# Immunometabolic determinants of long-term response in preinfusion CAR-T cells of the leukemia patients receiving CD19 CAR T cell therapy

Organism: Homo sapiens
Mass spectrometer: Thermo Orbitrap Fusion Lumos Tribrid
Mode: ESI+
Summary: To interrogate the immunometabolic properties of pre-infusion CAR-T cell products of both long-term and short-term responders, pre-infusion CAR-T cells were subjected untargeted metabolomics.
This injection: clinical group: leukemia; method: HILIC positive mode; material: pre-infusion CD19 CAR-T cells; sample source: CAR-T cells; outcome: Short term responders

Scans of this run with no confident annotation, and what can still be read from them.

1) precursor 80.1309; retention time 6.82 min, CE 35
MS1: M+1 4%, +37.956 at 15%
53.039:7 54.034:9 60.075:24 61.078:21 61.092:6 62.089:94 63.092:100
Not annotated.

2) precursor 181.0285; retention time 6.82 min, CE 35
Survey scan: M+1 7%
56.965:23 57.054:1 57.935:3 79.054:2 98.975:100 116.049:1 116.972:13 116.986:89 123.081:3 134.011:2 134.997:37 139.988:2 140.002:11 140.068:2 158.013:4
Likely inorganic or metal-containing ion. Estimated probability 0.80.

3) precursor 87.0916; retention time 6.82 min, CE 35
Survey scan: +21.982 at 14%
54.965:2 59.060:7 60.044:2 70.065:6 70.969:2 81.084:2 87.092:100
[M+H]+ of C4H10N2, probably Piperazine, C1CNCCN1. A better scan would help confirm this. Estimated probability 0.76.
Assigned peaks: m/z 59.060 C2H7N2+ (C2H4 lost) | m/z 70.065 C4H8N+ (NH3 lost) | m/z 87.092 C4H11N2+ precursor
Ranked candidates for C4H10N2 [M+H]+: Piperazine, C1CNCCN1 (76%) | other (24%)

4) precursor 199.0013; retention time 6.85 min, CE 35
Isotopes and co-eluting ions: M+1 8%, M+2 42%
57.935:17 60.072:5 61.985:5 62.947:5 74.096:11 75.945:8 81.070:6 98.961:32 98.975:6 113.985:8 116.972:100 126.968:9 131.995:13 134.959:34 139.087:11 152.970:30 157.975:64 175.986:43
Likely inorganic or metal-containing ion. Estimated probability 0.80.

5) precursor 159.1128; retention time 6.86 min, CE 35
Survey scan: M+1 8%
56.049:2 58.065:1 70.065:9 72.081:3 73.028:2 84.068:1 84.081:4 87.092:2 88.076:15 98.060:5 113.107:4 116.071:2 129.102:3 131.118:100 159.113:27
[M+H]+ of C7H14N2O2, probably 4-(2-hydroxyethyl)piperazine-1-carbaldehyde, O=CN1CCN(CCO)CC1. Estimated probability 0.74.
Assigned peaks: m/z 70.065 C4H8N+ (C3H7NO2 lost) | m/z 84.081 C5H10N+ (C2H5NO2 lost) | m/z 88.076 C4H10NO+ (C3H5NO lost) | m/z 98.060 C5H8NO+ (C2H7NO lost) | m/z 131.118 C6H15N2O+ (CO lost) | m/z 159.113 C7H15N2O2+ precursor
Ranked candidates for C7H14N2O2 [M+H]+: 4-(2-hydroxyethyl)piperazine-1-carbaldehyde, O=CN1CCN(CCO)CC1 (74%) | 1-(2-hydroxyethyl)-3-methylpiperazin-2-one, CC1NCCN(CCO)C1=O (3%) | other (23%)

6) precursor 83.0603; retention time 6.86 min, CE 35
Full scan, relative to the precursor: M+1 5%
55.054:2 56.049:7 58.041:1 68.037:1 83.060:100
Ion C4H7N2+, likely [M+H]+ of C4H6N2; structure open. Estimated probability 0.83.
Assigned peaks: m/z 56.049 C3H6N+ (HCN lost) | m/z 83.060 C4H7N2+ precursor
Ranked candidates for C4H6N2 [M+H]+: Fomepizole, Cc1cn[nH]c1 (37%) | 1-Methylimidazole, Cn1ccnc1 (24%) | 4-methylimidazole, Cc1cnc[nH]1 (17%) | other (22%)

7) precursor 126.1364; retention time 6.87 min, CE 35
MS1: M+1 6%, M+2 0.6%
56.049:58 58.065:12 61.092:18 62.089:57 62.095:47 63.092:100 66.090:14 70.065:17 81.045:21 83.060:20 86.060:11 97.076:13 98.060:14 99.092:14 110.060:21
No annotation.

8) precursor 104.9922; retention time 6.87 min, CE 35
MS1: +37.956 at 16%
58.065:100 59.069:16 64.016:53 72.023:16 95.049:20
Unassigned.

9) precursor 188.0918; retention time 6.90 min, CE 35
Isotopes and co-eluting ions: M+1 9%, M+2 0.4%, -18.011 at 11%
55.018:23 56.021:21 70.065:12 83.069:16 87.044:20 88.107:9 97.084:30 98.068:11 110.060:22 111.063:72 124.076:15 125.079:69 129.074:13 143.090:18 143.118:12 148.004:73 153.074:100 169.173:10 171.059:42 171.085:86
Best ion formula, uncertain: C8H14NO4+. Some main peaks are unassigned, so the spectrum may be mixed.

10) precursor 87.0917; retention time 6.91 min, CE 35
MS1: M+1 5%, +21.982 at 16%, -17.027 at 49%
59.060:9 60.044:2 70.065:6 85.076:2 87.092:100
Ion C4H11N2+, likely [M+H]+ of C4H10N2; structure open. Estimated probability 0.87.
Assigned peaks: m/z 59.060 C2H7N2+ (C2H4 lost) | m/z 70.065 C4H8N+ (NH3 lost) | m/z 87.092 C4H11N2+ precursor
Ranked candidates for C4H10N2 [M+H]+: Piperazine, C1CNCCN1 (23%) | 2-methylazetidin-2-amine, CC1(N)CCN1 (5%) | pyrrolidin-3-amine, NC1CCNC1 (4%) | other (68%)

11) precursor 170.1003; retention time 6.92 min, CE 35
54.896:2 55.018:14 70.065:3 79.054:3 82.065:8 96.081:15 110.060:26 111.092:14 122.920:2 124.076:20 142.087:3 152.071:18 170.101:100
Low-mass fragments fit 96.081 C6H10N+, 82.065 C5H8N+, 79.054 C6H7+, 70.065 C4H8N+. The spectrum may be mixed.

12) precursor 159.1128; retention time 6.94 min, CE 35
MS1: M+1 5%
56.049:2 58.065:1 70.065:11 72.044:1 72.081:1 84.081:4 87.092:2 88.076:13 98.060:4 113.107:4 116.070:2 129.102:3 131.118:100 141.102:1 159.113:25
[M+H]+ of C7H14N2O2, probably 4-(2-hydroxyethyl)piperazine-1-carbaldehyde, O=CN1CCN(CCO)CC1. Class: Diazinanes. Estimated probability 0.74.
Assigned peaks: m/z 70.065 C4H8N+ (C3H7NO2 lost) | m/z 88.076 C4H10NO+ (C3H5NO lost) | m/z 131.118 C6H15N2O+ (CO lost) | m/z 159.113 C7H15N2O2+ precursor
Ranked candidates for C7H14N2O2 [M+H]+: 4-(2-hydroxyethyl)piperazine-1-carbaldehyde, O=CN1CCN(CCO)CC1 (74%) | 1-(2-hydroxyethyl)-3-methylpiperazin-2-one, CC1NCCN(CCO)C1=O (3%) | other (23%)

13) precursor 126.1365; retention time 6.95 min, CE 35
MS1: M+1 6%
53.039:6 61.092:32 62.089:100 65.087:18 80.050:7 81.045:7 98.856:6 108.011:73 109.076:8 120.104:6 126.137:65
Unassigned.

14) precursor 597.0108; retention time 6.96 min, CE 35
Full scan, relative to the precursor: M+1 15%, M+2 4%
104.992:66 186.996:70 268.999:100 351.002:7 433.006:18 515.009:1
Reads as salt cluster ion (C14H21O14Na8+). Estimated probability 0.94.

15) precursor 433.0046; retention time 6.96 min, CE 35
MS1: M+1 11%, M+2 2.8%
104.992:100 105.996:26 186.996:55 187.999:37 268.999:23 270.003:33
Reads as salt cluster ion (C10H15O10Na6+). Estimated probability 0.68.

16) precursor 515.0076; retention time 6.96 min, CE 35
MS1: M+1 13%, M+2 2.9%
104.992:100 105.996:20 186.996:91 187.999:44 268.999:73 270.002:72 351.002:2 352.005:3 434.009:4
Reads as salt cluster ion (C12H18O12Na7+). Estimated probability 0.65.

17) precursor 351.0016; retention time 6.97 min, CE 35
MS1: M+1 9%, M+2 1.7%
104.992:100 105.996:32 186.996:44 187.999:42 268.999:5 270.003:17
Reads as salt cluster ion (C8H12O8Na5+). Estimated probability 0.84.

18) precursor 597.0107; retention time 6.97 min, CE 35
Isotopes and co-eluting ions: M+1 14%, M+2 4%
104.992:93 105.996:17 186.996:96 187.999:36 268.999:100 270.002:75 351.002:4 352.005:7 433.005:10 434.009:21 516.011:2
Reads as salt cluster ion (C14H21O14Na8+). Estimated probability 0.85.

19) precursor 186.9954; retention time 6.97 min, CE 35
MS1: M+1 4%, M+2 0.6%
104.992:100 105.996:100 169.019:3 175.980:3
Reads as salt cluster ion (C4H6O4Na3+). A better scan would help confirm this. Estimated probability 0.93.
